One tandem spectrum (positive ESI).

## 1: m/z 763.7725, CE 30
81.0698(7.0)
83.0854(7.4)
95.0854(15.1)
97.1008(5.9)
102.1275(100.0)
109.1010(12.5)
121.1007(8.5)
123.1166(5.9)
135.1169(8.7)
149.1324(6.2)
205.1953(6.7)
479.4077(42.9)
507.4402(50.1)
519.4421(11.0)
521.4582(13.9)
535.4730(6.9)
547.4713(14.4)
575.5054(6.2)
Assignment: Tentative composition C50H100NO3+. The selected precursor is its M+1 isotope peak. Retention 1210 s.

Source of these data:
Sample origin: Caenorhabditis elegans
Acquired on: Thermo Orbitrap ID-X Tribrid
Study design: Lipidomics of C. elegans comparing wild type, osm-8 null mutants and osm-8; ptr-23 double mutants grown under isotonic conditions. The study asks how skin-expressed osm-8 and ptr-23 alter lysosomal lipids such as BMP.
Method: positive mode lipidomics, C18
Time: day 1 adult
Material: whole worms (day 1 adults)
Medium: NGM plates with OP50, 51 mM NaCl
Genotype: osm-8(dr170) mutant
Study: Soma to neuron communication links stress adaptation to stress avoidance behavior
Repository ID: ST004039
